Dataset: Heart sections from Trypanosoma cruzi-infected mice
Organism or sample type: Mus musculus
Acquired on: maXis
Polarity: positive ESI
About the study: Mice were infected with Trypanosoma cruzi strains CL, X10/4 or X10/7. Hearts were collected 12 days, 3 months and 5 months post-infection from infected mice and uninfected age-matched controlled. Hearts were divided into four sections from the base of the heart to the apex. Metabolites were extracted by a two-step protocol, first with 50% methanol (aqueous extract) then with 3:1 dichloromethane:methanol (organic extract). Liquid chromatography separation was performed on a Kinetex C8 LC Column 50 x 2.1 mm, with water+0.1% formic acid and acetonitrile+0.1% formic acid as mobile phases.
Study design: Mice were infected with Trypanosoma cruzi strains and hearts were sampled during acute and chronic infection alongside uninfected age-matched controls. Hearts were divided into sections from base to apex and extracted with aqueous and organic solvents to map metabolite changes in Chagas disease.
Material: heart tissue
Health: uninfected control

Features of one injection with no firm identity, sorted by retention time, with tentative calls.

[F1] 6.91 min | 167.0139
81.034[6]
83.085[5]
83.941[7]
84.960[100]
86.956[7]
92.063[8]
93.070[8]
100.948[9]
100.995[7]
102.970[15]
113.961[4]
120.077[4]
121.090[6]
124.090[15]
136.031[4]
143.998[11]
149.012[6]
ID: Likely calcium adduct ion: CaC5H7N2O2+. A better scan would help confirm this. Confidence 0.51.

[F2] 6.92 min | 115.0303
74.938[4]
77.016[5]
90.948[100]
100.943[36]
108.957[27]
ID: Reads as inorganic or metal-containing ion. Confidence 0.80.

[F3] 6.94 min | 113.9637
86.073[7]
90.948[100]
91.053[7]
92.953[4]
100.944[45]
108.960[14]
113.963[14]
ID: Reads as inorganic or metal-containing ion. Confidence 0.80.

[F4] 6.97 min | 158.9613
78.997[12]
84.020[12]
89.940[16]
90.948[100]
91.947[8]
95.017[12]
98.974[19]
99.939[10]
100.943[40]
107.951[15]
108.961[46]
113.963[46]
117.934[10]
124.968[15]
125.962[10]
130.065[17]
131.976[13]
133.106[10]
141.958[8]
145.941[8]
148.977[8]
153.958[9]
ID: Reads as inorganic or metal-containing ion. A better scan would help confirm this. Confidence 0.78.

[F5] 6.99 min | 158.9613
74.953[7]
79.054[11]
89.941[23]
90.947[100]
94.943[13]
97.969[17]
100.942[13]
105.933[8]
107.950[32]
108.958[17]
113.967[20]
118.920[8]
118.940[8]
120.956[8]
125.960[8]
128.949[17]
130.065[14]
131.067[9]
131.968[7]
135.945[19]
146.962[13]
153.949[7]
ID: Reads as inorganic or metal-containing ion. Confidence 0.80.
